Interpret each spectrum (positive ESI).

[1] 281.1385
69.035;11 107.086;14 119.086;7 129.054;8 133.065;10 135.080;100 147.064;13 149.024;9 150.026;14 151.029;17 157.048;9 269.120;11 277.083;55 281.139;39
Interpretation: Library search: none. Formula: undetermined. Neutral losses: C6H10O4 to 135.080. Low-mass fragments fit 119.086 C9H11+, 107.086 C8H11+. Retention 0.5 min.

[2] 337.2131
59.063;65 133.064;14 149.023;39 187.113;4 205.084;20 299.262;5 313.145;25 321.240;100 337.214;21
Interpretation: Ion formula probably C18H34KO3+. Another ion of the same compound would help confirm this. Much of the strong signal is not assigned to this ion. Retention 1.1 min.

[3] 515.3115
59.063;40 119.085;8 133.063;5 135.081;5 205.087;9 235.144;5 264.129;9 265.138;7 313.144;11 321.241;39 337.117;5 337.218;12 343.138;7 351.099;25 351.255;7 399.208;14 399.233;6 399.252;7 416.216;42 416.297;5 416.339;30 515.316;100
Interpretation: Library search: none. Formula: undetermined. Low-mass fragments fit 135.081 C9H11O+, 119.085 C9H11+. Retention 1.1 min.

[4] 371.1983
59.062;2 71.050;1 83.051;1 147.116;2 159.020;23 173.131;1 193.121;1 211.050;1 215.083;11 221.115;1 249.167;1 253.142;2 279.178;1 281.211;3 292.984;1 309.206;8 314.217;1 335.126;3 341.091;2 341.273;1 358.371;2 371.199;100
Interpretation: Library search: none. Ranked ion formulas (unconfirmed): C19H32O5P+ 0.17. Retention 1.3 min.

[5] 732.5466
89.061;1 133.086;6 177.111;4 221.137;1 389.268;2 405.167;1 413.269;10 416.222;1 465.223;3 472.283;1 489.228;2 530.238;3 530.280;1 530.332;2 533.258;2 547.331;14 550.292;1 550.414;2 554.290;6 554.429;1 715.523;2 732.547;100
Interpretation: Peaks explained: 715.523 C36H75O13+, 547.331 C24H51O13+, 177.111 C8H17O4+, 133.086 C6H13O3+. C36H78NO13+; most likely C36H74O13 as [M+NH4]+. No structure assigned. Retention 1.3 min.

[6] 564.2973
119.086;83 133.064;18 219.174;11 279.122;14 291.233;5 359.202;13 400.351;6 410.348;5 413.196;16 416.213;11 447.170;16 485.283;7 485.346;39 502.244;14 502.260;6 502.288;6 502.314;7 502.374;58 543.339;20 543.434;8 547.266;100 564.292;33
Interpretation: Ion formula probably C34H38N5O3+. Retention 1.4 min.

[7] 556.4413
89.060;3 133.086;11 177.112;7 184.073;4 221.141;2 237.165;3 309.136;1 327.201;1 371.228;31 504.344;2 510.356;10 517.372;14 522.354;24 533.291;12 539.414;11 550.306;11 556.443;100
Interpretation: Fragment formulas: 539.414 C28H59O9+, 371.228 C16H35O9+, 133.086 C6H13O3+. [M+NH4]+ of C28H58O9; a weak lead is Octaethylene glycol monododecyl ether, CCCCCCCCCCCCOCCOCCOCCOCCOCCOCCOCCOCCO or something close to it. Retention 1.7 min.

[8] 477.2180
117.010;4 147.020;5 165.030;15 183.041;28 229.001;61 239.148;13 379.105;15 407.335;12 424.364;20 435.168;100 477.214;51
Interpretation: Ion formula probably C22H39O7P2+. Retention 1.7 min.

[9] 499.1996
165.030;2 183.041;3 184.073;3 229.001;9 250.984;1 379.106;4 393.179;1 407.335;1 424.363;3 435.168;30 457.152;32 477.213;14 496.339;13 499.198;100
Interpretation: Ion formula probably C22H38NaO7P2+. Another ion of the same compound would help confirm this. Retention 1.7 min.

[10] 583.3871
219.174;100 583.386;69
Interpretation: Ion formula probably C33H51N4O5+. Retention 2.6 min.
Possible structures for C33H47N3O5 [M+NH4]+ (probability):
0.46 CC(C)(C)c1cc(Cn2c(=O)[nH]c(=O)n(Cc3cc(C(C)(C)C)c(O)c(C(C)(C)C)c3)c2=O)cc(C(C)(C)C)c1O
0.54 not listed

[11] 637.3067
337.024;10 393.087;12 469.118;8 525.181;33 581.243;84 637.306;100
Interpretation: Ion formula probably C33H51O8P2+. Another ion of the same compound would help confirm this. Retention 2.7 min.

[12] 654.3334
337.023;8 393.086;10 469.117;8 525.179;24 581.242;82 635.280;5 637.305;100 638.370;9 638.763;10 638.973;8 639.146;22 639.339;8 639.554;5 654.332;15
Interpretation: Tentatively CC(C)(C)c1ccc(OP2(=O)OCC3(CO2)COP(=O)(Oc2ccc(C(C)(C)C)cc2C(C)(C)C)OC3)c(C(C)(C)C)c1 (C33H50O8P2, [M+NH4]+). Retention 2.7 min.
Possible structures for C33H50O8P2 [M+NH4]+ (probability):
0.61 CC(C)(C)c1ccc(OP2(=O)OCC3(CO2)COP(=O)(Oc2ccc(C(C)(C)C)cc2C(C)(C)C)OC3)c(C(C)(C)C)c1
0.39 not listed

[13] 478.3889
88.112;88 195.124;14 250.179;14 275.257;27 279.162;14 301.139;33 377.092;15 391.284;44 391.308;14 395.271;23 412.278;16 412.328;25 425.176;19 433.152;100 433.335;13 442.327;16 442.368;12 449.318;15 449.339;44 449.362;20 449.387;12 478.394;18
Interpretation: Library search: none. Formula: undetermined. Neutral losses: 2 H2O to 442.368. Low-mass fragments fit 88.112 C5H14N+. Retention 3.0 min.

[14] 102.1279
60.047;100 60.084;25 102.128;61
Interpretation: Ion formula probably C6H16N+. Much of the strong signal is not assigned to this ion. Retention 3.2 min.

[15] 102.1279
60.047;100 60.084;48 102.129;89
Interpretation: Ion formula probably C6H16N+. Much of the strong signal is not assigned to this ion. Retention 3.3 min.

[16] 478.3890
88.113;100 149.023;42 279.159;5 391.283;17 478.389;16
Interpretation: Peaks explained: 391.283 C24H39O4+, 149.023 C8H5O3+. Ion formula probably C29H52NO4+. Retention 3.4 min.

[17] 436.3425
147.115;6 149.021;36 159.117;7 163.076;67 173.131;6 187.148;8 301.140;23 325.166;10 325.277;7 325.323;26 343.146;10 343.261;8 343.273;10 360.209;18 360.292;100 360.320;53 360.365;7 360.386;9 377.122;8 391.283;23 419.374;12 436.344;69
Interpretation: Ion formula probably C26H46NO4+. Retention 3.8 min.

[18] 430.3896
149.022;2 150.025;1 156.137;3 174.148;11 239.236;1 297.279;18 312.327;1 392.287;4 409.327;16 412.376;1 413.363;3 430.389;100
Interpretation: C25H52NO4+; most likely C25H51NO4 as [M+H]+. No structure assigned. Class: Fatty Acyls. Retention 4.0 min.
Possible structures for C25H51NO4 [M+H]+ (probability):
0.17 CCCCCCCCCCCCCCCC(=O)OC(C)CN(CC(C)O)CC(C)O (in silico)
0.83 not listed

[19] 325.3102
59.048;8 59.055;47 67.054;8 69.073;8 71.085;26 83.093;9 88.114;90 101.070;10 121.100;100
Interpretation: Ion formula probably C21H41O2+. Retention 4.0 min.

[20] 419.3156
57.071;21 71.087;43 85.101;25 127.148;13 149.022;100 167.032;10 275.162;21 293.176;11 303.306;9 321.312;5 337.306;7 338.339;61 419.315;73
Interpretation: Ion formula probably C26H43O4+. The call may need more than this one scan. Retention 4.7 min.

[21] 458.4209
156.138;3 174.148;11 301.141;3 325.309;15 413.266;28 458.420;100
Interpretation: Ion formula probably C27H56NO4+. Retention 4.9 min.

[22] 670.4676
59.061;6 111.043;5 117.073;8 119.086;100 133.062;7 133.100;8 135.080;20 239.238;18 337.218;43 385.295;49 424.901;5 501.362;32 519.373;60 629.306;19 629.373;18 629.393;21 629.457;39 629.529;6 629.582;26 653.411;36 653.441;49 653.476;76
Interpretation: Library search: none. Formula: undetermined. Neutral losses: NH3 to 653.441. Low-mass fragments fit 119.086 C9H11+, 59.061 C2H7N2+. Retention 5.1 min.

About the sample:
Run type: pooled QC
Dataset: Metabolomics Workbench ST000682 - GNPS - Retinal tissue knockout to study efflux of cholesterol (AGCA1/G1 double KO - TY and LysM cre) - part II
Tags: Metabolomics Workbench, ST000682, MS analysis
Repository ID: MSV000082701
